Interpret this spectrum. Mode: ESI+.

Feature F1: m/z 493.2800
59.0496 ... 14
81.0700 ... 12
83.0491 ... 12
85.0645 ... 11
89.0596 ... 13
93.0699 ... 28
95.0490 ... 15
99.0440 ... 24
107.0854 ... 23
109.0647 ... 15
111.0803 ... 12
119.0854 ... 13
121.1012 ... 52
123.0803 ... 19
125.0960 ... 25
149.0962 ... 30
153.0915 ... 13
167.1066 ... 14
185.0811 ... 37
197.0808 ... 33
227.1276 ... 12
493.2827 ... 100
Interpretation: Tentative composition C27H41O8+. Estimated probability 0.59. Eluted at 3.4 min.
Peaks:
  59.0496 C3H7O+
  81.0700 C6H9+
  83.0491 C5H7O+
  85.0645 C5H9O+
  93.0699 C7H9+
  95.0490 C6H7O+
  99.0440 C5H7O2+
  107.0854 C8H11+
  109.0647 C7H9O+
  111.0803 C7H11O+
  119.0854 C9H11+
  167.1066 C10H15O2+
  185.0811 C9H13O4+
  197.0808 C10H13O4+
  227.1276 C12H19O4+
  493.2827 C27H41O8+ (precursor)
Structure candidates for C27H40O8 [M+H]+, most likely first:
  Desoxycorticosterone glucoside, CC12CCC(=O)C=C1CCC1C2CCC2(C)C(C(=O)COC3OC(CO)C(O)C(O)C3O)CCC12 (0.19)
  COC1=CC(C)=CC(C)C(=O)C(C)CC(C)=CC=CC(OC)C(C(C)C(O)C(C)C(=O)O)OC1=O (0.03)
  none of these (0.78)

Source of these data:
Sample origin: Homo sapiens
Instrument: Q Exactive
Preparation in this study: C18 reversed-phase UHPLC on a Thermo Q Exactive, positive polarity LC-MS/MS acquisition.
Material: feces
Method: C18 RP-UHPLC, positive mode, Q Exactive
Dataset: ONR HumanStudy
Tags: Sleep
Accession: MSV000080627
